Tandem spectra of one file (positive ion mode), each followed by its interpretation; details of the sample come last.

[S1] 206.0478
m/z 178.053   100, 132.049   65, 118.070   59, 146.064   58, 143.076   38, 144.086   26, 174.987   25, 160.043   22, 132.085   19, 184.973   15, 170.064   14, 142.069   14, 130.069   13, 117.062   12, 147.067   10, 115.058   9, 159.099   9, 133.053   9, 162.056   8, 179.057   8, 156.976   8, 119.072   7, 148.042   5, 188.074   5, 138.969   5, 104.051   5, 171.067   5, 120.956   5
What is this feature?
Neutral losses: CO to 178.053, CH2O2 to 160.043, C2H2O3 to 132.049. No confident formula. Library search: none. RT 2.3 min.

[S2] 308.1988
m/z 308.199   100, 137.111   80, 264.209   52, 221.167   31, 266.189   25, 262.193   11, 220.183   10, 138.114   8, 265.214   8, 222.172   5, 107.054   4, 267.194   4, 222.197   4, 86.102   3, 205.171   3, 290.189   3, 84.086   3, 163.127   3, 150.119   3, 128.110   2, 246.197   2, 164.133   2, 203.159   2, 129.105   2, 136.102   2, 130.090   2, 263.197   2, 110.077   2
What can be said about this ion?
C16H26N3O3+; most likely C16H25N3O3 as [M+H]+. No structure assigned. A better scan would help confirm this. Estimated probability 0.77. RT 2.5 min.
Peak assignments: 308.199 C16H26N3O3+ (precursor) | 266.189 C14H24N3O2+ loss of C2H2O | 264.209 C15H26N3O+ loss of CO2 | 262.193 C15H24N3O+ loss of CH2O2 | 221.167 C13H21N2O+ loss of C3H5NO2 | 220.183 C13H22N3+ loss of C3H4O3 | 205.171 C13H21N2+ loss of C3H5NO3

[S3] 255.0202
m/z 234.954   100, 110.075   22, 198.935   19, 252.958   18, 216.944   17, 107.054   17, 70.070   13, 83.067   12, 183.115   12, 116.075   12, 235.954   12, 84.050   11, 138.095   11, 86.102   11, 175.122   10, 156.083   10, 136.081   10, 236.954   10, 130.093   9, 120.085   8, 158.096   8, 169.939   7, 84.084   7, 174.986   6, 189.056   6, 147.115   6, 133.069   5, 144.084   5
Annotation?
Reads as inorganic or metal-containing ion. A better scan would help confirm this. Estimated probability 0.78. RT 2.5 min.

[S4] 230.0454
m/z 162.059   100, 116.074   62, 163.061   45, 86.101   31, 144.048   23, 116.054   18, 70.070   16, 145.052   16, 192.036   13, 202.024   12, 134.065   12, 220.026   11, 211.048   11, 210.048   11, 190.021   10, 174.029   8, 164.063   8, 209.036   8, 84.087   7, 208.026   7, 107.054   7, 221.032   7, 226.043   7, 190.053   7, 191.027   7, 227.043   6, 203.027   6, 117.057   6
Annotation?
Tentative composition C7H13NNaO4S+. Another ion of the same compound would help confirm this. RT 2.6 min.

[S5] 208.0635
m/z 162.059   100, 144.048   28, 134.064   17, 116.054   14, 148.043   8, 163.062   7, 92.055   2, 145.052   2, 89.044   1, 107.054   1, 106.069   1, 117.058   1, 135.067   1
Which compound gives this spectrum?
C7H14NO4S+; most likely C7H13NO4S as [M+H]+. No structure assigned. RT 2.6 min.

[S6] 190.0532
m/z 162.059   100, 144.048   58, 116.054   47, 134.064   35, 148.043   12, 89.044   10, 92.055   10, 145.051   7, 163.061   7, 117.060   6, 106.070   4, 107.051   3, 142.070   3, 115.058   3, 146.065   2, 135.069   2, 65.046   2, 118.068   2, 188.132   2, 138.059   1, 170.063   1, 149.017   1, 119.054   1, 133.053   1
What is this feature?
Reads as metal adduct ion. Estimated probability 0.68. RT 2.6 min.

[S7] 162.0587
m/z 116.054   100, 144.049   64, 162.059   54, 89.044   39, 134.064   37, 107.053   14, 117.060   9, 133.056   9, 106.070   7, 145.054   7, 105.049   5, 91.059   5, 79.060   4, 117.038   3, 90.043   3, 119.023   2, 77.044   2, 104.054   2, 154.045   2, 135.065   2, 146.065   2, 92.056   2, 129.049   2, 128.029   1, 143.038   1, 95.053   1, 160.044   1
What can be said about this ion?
Tentative composition C6H12NO2S+. A better scan would help confirm this. Estimated probability 0.90. RT 2.7 min.
Peak assignments: 162.059 C6H12NO2S+ (precursor) | 144.049 C6H10NOS+ loss of H2O | 134.064 C5H12NOS+ loss of CO | 116.054 C5H10NS+ loss of CH2O2 | 107.053 C4H11OS+ loss of C2HNO | 106.070 C4H12NS+ loss of C2O2 | 91.059 C4H11S+ loss of C2HNO2 | 89.044 C4H9S+ loss of C2H3NO2

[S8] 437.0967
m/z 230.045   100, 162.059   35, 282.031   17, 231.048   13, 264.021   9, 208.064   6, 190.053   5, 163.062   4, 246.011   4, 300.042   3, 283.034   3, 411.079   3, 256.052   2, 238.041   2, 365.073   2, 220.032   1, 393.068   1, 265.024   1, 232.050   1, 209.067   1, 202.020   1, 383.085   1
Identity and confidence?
Tentative composition C20H18N2NaO8+. Estimated probability 0.87. RT 2.7 min.
Peak assignments: 230.045 C10H9NNaO4+ | 208.064 C10H10NO4+

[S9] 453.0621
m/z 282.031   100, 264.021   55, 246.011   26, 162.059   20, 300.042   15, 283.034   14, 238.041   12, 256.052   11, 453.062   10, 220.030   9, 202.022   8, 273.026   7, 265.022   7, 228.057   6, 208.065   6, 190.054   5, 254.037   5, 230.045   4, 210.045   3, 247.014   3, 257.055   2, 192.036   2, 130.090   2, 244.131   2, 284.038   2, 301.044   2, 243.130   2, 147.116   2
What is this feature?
Formula candidates: C18H17N2O10S+ (100% of fragment height). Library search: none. RT 2.7 min.

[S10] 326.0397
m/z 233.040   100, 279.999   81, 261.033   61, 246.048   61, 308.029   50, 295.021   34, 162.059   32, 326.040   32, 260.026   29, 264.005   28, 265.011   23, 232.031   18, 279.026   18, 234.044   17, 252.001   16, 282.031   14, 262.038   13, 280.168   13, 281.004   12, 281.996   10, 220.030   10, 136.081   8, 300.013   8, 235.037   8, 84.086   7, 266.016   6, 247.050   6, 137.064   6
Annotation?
Likely Urothion, CSc1c(C(O)CO)sc2nc3nc(N)[nH]c(=O)c3nc12 (C11H11N5O3S2, [M+H]+). Estimated probability 0.80. RT 2.7 min.
Ranked candidates for C11H11N5O3S2 [M+H]+: Urothion, CSc1c(C(O)CO)sc2nc3nc(N)[nH]c(=O)c3nc12: 0.80 | none of these: 0.20
Peak assignments: 326.040 C11H12N5O3S2+ (precursor) | 308.029 C11H10N5O2S2+ loss of H2O | 295.021 C10H9N5O2S2+• | 279.999 C9H6N5O2S2+ loss of C2H6O | 279.026 C10H9N5OS2+• | 265.011 C9H7N5OS2+• | 261.033 C10H7N5O2S+• | 260.026 C10H6N5O2S+ loss of CH6OS | 246.048 C10H8N5OS+ loss of CH4O2S | 232.031 C9H6N5OS+ loss of C2H6O2S | 220.030 C8H6N5OS+ loss of C3H6O2S

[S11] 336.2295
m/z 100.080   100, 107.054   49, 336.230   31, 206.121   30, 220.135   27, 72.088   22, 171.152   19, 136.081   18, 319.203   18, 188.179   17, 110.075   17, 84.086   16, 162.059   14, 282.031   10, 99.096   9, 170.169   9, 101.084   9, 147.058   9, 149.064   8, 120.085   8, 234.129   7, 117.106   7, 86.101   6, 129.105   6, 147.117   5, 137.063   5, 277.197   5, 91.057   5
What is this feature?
Composition C18H30N3O3+; not identified further. A better scan would help confirm this. Some main peaks are unassigned, so the spectrum may be mixed. RT 2.8 min.

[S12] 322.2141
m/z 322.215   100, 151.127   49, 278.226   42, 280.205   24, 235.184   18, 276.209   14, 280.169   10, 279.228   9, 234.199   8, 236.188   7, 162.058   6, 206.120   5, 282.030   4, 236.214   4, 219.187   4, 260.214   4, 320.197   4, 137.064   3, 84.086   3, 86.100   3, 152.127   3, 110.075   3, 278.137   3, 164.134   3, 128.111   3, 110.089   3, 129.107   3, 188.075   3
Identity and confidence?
Neutral losses: C2H2O to 280.205, C3H6 to 280.169, CO2 to 278.226, CH2O2 to 276.209. No confident formula. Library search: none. RT 2.8 min.

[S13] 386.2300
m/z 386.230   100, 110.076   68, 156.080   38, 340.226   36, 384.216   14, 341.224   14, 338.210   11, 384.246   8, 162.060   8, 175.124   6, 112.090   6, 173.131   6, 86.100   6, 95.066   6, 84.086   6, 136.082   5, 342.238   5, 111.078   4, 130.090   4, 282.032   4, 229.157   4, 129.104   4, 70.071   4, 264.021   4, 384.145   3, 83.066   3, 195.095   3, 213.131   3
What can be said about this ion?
Neutral losses: CH2O2 to 340.226. No confident formula. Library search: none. RT 2.8 min.

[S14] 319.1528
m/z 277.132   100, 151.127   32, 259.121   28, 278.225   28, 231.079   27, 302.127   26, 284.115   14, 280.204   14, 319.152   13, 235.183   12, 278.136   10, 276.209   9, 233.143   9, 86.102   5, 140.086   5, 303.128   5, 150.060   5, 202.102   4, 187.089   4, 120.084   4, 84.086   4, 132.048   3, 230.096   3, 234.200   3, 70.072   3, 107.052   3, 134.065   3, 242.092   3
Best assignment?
Tentative composition C14H19N6O3+. A better scan would help confirm this. Estimated probability 0.75. RT 2.8 min.
Peak assignments: 319.152 C14H19N6O3+ (precursor) | 302.127 C14H16N5O3+ loss of NH3 | 277.132 C13H17N4O3+ loss of CH2N2 | 259.121 C13H15N4O2+ loss of CH4N2O | 233.143 C12H17N4O+ loss of C2H2N2O2 | 231.079 C12H11N2O3+ loss of C2H8N4 | 187.089 C11H11N2O+ loss of C3H8N4O2

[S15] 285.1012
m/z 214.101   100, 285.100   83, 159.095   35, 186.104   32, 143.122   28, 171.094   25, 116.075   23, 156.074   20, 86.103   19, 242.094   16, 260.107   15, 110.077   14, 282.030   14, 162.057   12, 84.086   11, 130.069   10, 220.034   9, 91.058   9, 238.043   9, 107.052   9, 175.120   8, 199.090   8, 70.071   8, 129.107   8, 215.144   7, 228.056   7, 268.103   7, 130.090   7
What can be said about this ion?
No confident formula. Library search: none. RT 2.9 min.

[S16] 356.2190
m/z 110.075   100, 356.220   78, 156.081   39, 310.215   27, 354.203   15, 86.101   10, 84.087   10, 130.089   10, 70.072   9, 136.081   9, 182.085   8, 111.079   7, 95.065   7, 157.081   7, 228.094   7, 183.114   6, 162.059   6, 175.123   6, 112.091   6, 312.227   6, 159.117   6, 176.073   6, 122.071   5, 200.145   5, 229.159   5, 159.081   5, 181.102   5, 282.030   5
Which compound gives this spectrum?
Composition C17H30N3O5+; not identified further. A better scan would help confirm this. RT 2.9 min.

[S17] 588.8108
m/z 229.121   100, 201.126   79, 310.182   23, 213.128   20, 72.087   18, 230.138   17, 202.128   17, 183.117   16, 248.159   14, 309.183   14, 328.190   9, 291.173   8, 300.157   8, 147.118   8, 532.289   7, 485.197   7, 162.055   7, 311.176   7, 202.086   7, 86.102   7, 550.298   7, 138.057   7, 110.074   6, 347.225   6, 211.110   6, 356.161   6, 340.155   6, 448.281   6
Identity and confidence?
No confident formula. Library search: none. RT 2.9 min.

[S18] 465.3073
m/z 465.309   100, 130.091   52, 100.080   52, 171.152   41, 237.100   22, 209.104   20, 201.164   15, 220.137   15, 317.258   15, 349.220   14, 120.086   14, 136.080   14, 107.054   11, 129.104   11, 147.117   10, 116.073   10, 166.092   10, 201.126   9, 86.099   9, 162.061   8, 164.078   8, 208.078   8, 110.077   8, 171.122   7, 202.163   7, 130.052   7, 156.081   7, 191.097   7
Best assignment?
No confident formula. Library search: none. RT 2.9 min.

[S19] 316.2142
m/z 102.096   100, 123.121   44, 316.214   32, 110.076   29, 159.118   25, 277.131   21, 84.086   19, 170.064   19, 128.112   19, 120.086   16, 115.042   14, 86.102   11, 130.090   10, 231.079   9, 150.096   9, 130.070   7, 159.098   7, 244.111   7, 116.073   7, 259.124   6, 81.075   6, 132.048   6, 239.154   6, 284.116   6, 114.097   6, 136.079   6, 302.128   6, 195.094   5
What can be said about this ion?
Tentative composition C16H30NO5+. A better scan would help confirm this. Some main peaks are unassigned, so the spectrum may be mixed. RT 3.0 min.

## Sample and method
Organism: Mus musculus
MS platform: impact
This injection: material: feces; time: day 3 post-infection; extract: 50% methanol; method: LC-MS C18 positive ESI, maXis Impact; latitude and longitude as deposited: 32.84 N, 117.26 W; infection phase: post; treatment: uninfected control; health: healthy
